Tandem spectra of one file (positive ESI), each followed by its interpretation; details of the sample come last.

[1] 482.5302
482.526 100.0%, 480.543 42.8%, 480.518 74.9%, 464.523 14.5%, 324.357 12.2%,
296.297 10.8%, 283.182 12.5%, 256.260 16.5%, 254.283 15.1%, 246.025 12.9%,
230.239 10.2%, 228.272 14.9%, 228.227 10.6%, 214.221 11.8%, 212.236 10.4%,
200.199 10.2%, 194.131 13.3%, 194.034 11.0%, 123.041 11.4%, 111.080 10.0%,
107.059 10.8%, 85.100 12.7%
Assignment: By mass alone: 85.100 C6H13+. It comes off at 697 s.

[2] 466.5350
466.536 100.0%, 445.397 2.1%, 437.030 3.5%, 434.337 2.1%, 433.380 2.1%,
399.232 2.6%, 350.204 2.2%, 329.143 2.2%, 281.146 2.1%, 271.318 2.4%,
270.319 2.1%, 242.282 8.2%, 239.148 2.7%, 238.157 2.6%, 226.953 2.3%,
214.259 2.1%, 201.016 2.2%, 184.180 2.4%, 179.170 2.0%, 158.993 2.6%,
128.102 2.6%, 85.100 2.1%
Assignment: Tentative composition C32H68N+. It comes off at 700 s.

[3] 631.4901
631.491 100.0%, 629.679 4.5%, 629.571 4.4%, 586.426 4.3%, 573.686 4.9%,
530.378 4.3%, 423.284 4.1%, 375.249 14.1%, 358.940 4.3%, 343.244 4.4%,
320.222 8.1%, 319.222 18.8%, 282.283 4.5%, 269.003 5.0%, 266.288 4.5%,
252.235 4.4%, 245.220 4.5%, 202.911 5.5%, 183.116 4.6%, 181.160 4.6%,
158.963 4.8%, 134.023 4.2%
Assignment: Tentative composition C39H67O6+. A better scan would help confirm this. It comes off at 710 s.

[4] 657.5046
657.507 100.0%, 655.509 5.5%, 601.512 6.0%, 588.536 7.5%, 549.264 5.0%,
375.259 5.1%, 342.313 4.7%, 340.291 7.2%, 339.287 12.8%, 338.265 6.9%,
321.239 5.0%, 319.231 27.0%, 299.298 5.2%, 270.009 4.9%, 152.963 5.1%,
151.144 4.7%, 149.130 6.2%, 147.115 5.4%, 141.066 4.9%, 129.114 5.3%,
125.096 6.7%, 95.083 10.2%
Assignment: Tentative composition C39H70NaO6+. This ion alone may not settle the call. It comes off at 710 s.

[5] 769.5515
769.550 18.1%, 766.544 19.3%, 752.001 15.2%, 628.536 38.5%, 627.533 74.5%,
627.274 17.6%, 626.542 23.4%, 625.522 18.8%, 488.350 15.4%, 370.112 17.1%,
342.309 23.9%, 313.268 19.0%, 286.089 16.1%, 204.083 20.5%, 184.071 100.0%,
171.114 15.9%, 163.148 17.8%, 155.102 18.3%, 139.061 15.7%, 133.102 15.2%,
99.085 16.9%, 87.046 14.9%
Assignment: By mass alone: 163.148 C12H19+. It comes off at 711 s.

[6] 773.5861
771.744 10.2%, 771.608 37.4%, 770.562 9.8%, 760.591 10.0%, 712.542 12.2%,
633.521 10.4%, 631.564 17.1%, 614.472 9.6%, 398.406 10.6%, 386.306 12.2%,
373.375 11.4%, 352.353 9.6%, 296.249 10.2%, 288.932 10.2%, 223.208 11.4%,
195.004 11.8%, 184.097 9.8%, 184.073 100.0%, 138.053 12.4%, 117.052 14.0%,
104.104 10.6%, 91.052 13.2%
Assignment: Tentatively the lipid PC 34:3 (C42H78NO8P, [M+NH4]+). A better scan would help confirm this. Confidence 0.68. It comes off at 717 s.
Fragment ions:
  184.097: C9H14NO3+
  352.353: C23H46NO+
  373.375: C22H49N2O2+
  386.306: C25H40NO2+
  614.472: C31H69NO8P+

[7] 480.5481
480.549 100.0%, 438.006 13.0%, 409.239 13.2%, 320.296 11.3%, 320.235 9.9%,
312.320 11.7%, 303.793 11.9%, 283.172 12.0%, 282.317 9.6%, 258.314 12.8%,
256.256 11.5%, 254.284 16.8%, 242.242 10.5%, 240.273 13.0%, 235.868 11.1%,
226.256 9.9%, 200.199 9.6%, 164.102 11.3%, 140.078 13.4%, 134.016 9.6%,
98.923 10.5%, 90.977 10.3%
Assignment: Tentative composition C33H70N+. A better scan would help confirm this. Much of the strong signal is not assigned to this ion. It comes off at 726 s.

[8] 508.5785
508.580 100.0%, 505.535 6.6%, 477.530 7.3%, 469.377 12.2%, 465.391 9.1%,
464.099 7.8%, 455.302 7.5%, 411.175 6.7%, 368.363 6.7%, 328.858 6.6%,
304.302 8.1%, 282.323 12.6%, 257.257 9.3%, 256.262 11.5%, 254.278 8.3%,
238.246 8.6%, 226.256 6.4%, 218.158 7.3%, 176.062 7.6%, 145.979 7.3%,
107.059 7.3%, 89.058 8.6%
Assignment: Tentative composition C35H74N+. A better scan would help confirm this. It comes off at 731 s.

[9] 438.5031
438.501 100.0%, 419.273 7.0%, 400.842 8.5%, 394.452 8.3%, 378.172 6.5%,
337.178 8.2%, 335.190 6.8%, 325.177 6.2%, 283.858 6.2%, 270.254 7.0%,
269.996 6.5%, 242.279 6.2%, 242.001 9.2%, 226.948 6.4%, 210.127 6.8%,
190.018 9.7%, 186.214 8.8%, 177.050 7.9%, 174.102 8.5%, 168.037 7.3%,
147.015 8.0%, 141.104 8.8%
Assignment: Tentative composition C30H64N+. A better scan would help confirm this. It comes off at 731 s.

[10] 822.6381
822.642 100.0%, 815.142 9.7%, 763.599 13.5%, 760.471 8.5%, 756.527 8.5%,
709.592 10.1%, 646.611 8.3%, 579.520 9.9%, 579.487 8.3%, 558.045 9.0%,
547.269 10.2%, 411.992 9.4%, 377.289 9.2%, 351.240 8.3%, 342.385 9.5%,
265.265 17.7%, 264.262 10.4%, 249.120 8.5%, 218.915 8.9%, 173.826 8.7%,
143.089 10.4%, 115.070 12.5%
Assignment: Tentative composition C46H89NNaO9+. This ion alone may not settle the call. It comes off at 733 s.

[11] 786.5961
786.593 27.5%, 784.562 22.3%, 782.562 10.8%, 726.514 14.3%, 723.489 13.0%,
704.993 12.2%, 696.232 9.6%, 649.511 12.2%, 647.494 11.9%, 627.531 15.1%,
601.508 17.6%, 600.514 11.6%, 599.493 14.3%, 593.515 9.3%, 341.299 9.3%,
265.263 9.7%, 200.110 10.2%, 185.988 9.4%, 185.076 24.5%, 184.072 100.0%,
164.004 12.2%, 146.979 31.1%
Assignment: Tentative composition C44H85NO8P+. Confidence 0.74. It comes off at 734 s.
Fragment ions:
  627.531: C41H71O4+
  647.494: C36H72O7P+
  649.511: C36H74O7P+
  786.593: precursor

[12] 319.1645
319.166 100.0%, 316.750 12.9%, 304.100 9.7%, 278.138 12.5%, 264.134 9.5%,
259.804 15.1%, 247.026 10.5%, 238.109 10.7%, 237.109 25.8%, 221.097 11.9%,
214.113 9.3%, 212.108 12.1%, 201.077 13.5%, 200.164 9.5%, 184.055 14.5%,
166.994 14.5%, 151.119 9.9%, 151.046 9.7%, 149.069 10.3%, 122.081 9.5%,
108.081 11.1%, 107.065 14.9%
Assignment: Tentative composition C20H24NaO2+. This ion alone may not settle the call. Much of the strong signal is not assigned to this ion. It comes off at 750 s.

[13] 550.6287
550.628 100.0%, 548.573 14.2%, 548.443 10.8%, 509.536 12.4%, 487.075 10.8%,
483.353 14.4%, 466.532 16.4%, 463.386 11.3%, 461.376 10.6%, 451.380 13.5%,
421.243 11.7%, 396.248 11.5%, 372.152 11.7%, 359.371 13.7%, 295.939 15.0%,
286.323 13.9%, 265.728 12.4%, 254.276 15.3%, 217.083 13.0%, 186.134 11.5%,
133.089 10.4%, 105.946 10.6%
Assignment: Tentative composition C38H80N+. Much of the strong signal is not assigned to this ion. It comes off at 757 s.

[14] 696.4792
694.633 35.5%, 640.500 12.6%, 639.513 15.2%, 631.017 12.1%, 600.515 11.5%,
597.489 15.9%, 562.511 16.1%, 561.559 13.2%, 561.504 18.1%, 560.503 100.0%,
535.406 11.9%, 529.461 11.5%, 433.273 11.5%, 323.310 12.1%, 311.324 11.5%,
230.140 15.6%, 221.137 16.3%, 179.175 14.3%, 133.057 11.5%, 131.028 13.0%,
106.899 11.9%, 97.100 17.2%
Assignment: Tentative composition C35H71NO10P+. It comes off at 758 s.

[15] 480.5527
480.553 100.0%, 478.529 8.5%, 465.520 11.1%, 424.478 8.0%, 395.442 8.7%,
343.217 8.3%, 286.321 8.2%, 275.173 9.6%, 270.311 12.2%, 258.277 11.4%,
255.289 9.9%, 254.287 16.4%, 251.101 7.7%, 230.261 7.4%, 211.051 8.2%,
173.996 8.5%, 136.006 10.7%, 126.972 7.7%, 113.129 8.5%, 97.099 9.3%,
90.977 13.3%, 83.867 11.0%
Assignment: Tentative composition C33H70N+. A better scan would help confirm this. It comes off at 760 s.

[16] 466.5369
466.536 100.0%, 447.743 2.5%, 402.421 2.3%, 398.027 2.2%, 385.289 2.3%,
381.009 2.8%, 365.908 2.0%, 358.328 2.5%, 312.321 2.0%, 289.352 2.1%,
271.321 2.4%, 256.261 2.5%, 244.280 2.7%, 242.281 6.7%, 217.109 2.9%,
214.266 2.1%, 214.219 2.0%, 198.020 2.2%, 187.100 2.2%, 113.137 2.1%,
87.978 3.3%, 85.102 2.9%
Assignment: Tentative composition C32H68N+. A better scan would help confirm this. It comes off at 761 s.

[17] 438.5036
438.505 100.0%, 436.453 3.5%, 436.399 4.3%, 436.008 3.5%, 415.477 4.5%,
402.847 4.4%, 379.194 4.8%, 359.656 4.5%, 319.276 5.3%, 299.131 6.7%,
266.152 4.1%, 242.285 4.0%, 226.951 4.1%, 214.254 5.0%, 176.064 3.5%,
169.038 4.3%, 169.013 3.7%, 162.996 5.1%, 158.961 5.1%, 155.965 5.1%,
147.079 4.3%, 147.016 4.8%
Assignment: Tentative composition C30H64N+. A better scan would help confirm this. It comes off at 763 s.

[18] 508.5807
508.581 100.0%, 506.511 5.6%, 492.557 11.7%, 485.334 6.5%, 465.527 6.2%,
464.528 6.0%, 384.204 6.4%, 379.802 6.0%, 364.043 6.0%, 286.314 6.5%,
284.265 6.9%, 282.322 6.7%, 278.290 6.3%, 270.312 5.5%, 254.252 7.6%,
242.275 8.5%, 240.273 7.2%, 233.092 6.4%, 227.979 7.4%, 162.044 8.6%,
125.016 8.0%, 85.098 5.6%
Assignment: Tentative composition C35H74N+. It comes off at 763 s.

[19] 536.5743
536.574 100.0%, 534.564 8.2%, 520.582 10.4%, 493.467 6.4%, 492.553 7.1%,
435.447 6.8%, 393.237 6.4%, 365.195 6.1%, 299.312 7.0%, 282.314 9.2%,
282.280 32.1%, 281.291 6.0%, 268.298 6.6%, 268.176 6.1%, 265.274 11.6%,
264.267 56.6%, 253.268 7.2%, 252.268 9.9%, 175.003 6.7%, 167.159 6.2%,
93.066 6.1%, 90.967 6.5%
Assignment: [M+H]+ of C36H73NO; a weak lead is N-octadecyloctadecanamide, CCCCCCCCCCCCCCCCCCNC(=O)CCCCCCCCCCCCCCCCC or something close to it. A better scan would help confirm this. Confidence 0.62. It comes off at 767 s.
Ranked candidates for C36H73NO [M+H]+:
  N-octadecyloctadecanamide, CCCCCCCCCCCCCCCCCCNC(=O)CCCCCCCCCCCCCCCCC 62%
  other 38%
Fragment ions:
  252.268: C17H34N+
  264.267: C18H34N+
  268.298: C18H38N+
  282.280: C18H36NO+
  282.314: C19H40N+
  492.553: C34H70N+
  536.574: precursor

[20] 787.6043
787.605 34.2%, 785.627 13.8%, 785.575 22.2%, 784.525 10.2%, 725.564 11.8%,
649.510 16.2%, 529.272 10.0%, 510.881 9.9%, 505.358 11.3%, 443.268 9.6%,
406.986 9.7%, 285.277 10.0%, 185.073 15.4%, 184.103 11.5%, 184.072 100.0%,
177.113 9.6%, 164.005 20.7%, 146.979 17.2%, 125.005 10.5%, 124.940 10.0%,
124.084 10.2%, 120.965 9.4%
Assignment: Tentative composition C44H85NO8P+. Likely class: Glycerophospholipids. The selected precursor is its M+1 isotope peak. Confidence 0.83. It comes off at 767 s.

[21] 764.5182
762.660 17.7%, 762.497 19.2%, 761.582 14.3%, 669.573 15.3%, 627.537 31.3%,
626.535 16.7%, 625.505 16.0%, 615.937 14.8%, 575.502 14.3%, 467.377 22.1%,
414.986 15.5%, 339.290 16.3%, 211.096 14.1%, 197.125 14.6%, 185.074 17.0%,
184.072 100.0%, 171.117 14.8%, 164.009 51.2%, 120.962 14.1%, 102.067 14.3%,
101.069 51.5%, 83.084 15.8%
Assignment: Tentative composition C43H75NO8P+. Confidence 0.57. It comes off at 772 s.
Fragment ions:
  83.084: C6H11+
  171.117: C13H15+
  211.096: C11H15O4+
  339.290: C21H39O3+
  575.502: C37H67O4+
  627.537: C41H71O4+

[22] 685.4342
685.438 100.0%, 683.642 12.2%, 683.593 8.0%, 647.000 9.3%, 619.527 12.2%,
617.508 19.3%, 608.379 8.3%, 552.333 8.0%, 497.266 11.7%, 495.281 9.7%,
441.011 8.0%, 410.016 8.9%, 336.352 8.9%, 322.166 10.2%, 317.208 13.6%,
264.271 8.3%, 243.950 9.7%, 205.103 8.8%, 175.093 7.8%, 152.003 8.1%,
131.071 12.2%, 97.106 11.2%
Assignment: The ion is C42H63NaO4P+. This ion alone may not settle the call. It comes off at 773 s.

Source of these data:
Species named by the depositors: Homo sapiens
Instrument: maXis
Preparation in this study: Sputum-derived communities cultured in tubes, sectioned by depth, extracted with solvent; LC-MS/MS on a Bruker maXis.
Treatment: tobramycin
Material: sputum culture section
Project: 3D WinCF Tubes
Keywords: cystic fibrosis
Repository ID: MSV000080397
